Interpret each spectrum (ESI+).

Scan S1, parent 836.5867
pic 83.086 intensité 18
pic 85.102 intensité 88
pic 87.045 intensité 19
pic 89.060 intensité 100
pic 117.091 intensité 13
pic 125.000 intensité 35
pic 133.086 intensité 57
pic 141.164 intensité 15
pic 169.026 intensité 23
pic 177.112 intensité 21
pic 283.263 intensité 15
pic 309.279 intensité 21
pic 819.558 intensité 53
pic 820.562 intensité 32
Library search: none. No confident formula. Fragments with one fitting formula: 141.164 C10H21+, 133.086 C6H13O3+, 117.091 C6H13O2+, 89.060 C4H9O2+, 87.045 C4H7O2+, 85.102 C6H13+, 83.086 C6H11+. Often a marker: 133.086 (polyethylene glycol unit), 89.060 (polyethylene glycol unit); isomers are possible. Eluted at 339 s.

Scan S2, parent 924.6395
pic 83.086 intensité 14 = C6H11+
pic 85.102 intensité 79 = C6H13+
pic 87.045 intensité 21 = C4H7O2+
pic 89.060 intensité 100 = C4H9O2+
pic 117.091 intensité 19 = C6H13O2+
pic 125.000 intensité 33 = C2H6O4P+
pic 133.086 intensité 48 = C6H13O3+
pic 141.166 intensité 14
pic 169.028 intensité 15
pic 177.112 intensité 21 = C8H17O4+
pic 273.242 intensité 10 = C16H33O3+
pic 309.279 intensité 13 = C20H37O2+
pic 907.610 intensité 35 = C44H92O16P+ (loss of NH3)
pic 908.612 intensité 22 = C43H91NO16P+ (loss of CH4)
Ion formula probably C44H95NO16P+. Class: Organic phosphoric acids and derivatives. (p = 0.85). Eluted at 341 s.

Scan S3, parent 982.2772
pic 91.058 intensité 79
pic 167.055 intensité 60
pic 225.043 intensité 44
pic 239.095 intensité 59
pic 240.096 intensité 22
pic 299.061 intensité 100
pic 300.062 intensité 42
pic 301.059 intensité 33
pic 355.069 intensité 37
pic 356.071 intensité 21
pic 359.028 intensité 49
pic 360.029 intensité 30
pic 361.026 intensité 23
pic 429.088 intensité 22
Likely siloxane background ion. (p = 0.95). Eluted at 357 s.

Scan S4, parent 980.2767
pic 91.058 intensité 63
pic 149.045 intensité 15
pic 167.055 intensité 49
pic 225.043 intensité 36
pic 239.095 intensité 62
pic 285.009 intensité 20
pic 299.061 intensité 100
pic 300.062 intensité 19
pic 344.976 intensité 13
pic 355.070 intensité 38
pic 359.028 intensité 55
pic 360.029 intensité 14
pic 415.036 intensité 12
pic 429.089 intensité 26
Likely siloxane background ion. (p = 0.95). Eluted at 357 s.

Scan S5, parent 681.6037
pic 81.070 intensité 57 = C6H9+
pic 83.086 intensité 37 = C6H11+
pic 85.102 intensité 17
pic 89.060 intensité 54
pic 95.086 intensité 77 = C7H11+
pic 97.103 intensité 43
pic 109.101 intensité 73 = C8H13+
pic 111.117 intensité 23 = C8H15+
pic 123.117 intensité 31 = C9H15+
pic 133.088 intensité 35
pic 137.134 intensité 16
pic 309.278 intensité 34 = C20H37O2+
pic 341.305 intensité 100 = C21H41O3+
pic 342.308 intensité 31
Ion formula probably C42H81O6+. (p = 0.77). Eluted at 359 s.

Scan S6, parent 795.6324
pic 75.044 intensité 4 = C3H7O2+
pic 81.070 intensité 2 = C6H9+
pic 85.076 intensité 1
pic 87.045 intensité 2 = C4H7O2+
pic 95.086 intensité 2 = C7H11+
pic 109.101 intensité 1 = C8H13+
pic 131.071 intensité 2 = C6H11O3+
pic 149.081 intensité 1
pic 227.089 intensité 3 = C9H16NaO5+
pic 229.104 intensité 3 = C9H18NaO5+
pic 511.360 intensité 33 = C27H52NaO7+
pic 512.363 intensité 10
pic 523.471 intensité 2
pic 795.631 intensité 100 = C45H88NaO9+ (precursor)
Likely formula C45H88O9 ([M+Na]+, ion C45H88NaO9+). Class: Glycerolipids. (p = 0.86). Eluted at 364 s.
Ranked candidates for C45H88O9 [M+Na]+: CCCCCCCCCCCCCCCCCC(=O)OCC(O)COCC(O)COCC(O)COC(=O)CCCCCCCCCCCCCCCCC 0.08; CCCCCCCCC(C)CCCCCCCC(=O)OCC(O)COCC(O)COCC(O)COC(=O)CCCCCCCC(C)CCCCCCCC 0.03; something else 0.89

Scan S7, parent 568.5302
pic 81.070 intensité 5 = C6H9+
pic 83.086 intensité 4 = C6H11+
pic 85.102 intensité 4
pic 95.086 intensité 6 = C7H11+
pic 97.102 intensité 3
pic 109.101 intensité 4
pic 267.232 intensité 5 = C17H31O2+
pic 295.263 intensité 49 = C19H35O2+
pic 296.267 intensité 11
pic 297.247 intensité 5
pic 297.279 intensité 100 = C19H37O2+
pic 298.282 intensité 24
pic 325.310 intensité 9 = C21H41O2+
pic 505.139 intensité 6
Likely formula C35H66O4 ([M+NH4]+, ion C35H70NO4+). (p = 0.87). Eluted at 364 s.

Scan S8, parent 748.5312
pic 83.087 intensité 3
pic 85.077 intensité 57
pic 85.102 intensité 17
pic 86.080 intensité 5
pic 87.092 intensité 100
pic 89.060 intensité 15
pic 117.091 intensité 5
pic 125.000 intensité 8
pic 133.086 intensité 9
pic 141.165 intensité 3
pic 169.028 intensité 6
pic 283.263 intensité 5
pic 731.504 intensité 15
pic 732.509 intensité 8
The ion is C36H79NO12P+. This scan alone may not settle the call. Some main peaks are unassigned, so the spectrum may be mixed. Eluted at 367 s.

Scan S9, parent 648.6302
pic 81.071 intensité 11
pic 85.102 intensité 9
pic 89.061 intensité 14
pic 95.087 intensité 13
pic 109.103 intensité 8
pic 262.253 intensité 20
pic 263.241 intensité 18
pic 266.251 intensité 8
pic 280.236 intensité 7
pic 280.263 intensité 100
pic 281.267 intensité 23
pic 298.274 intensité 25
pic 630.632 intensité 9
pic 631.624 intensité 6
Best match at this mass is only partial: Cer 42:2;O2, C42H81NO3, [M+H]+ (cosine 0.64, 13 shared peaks). Formula candidates: C42H82NO3+, score 0.13. Eluted at 380 s.

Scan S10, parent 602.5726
pic 85.103 intensité 3
pic 89.060 intensité 6
pic 269.247 intensité 14 = C17H33O2+
pic 270.255 intensité 3
pic 283.263 intensité 100 = C18H35O2+
pic 284.266 intensité 21
pic 311.294 intensité 14 = C20H39O2+
pic 312.298 intensité 4
Ion formula probably C36H76NO5+. (p = 0.66). Eluted at 381 s.
Ranked candidates for C36H72O5 [M+NH4]+: 2-[2-(2-tetradecoxyethoxy)ethoxy]ethyl hexadecanoate, CCCCCCCCCCCCCCCC(=O)OCCOCCOCCOCCCCCCCCCCCCCC 0.14; something else 0.86

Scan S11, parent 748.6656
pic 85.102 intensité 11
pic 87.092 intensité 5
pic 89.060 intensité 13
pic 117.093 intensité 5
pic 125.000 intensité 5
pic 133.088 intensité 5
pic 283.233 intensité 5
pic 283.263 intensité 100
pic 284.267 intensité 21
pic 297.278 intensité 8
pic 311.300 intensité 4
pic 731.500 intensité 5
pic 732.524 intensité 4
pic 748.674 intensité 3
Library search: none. Formula candidates: C43H90NO8+, score 0.59. Assuming C43H90NO8+: main product ions: 297.278 C19H37O2+, 283.263 C18H35O2+, 85.102 C6H13+. Eluted at 391 s.

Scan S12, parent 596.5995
pic 81.071 intensité 10
pic 83.087 intensité 10
pic 85.077 intensité 5
pic 95.087 intensité 20
pic 266.287 intensité 9
pic 284.295 intensité 40 = C18H38NO+
pic 285.302 intensité 10
pic 294.315 intensité 23 = C20H40N+
pic 312.293 intensité 5
pic 312.325 intensité 47 = C20H42NO+
pic 578.586 intensité 100 = C38H76NO2+ (loss of H2O)
pic 579.590 intensité 56
pic 580.604 intensité 10
pic 596.601 intensité 5 = C38H78NO3+ (precursor)
Tentatively the lipid Cer 38:0;O2 (C38H77NO3, [M+H]+). (p = 0.60). Eluted at 395 s.

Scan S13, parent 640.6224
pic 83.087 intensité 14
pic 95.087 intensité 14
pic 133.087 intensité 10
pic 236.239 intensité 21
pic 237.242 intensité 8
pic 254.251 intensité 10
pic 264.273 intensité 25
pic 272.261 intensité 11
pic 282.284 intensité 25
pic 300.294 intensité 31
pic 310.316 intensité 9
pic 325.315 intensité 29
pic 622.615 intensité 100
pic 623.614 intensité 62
Likely formula C40H81NO4 ([M+H]+, ion C40H82NO4+). Some main peaks are unassigned, so the spectrum may be mixed. Eluted at 401 s.

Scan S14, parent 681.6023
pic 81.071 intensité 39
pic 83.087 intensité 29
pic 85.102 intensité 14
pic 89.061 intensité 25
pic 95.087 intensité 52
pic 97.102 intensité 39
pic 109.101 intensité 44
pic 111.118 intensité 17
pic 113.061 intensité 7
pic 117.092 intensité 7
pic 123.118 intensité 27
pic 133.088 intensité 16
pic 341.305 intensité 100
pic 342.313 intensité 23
Possibly a dimer of the ion at 341.305. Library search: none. No confident formula. Fragments with one fitting formula: 109.101 C8H13+, 97.102 C7H13+. Eluted at 403 s.

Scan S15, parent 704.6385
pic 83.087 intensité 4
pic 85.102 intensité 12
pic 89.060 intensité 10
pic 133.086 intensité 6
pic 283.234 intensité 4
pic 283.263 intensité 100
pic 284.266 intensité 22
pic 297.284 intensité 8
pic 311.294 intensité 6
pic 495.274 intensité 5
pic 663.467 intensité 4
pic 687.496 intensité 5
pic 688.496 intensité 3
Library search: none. Formula candidates: C41H86NO7+, score 0.50. Assuming C41H86NO7+: assigned ions: 311.294 C20H39O2+, 283.263 C18H35O2+, 85.102 C6H13+. Eluted at 412 s.

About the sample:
Listed for the study as a whole: Homo sapiens, environmental samples
Acquired on: Orbitrap (Q-Exactive)
Study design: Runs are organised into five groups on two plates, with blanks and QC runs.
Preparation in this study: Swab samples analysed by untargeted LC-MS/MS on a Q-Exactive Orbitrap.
Sample: material: swab
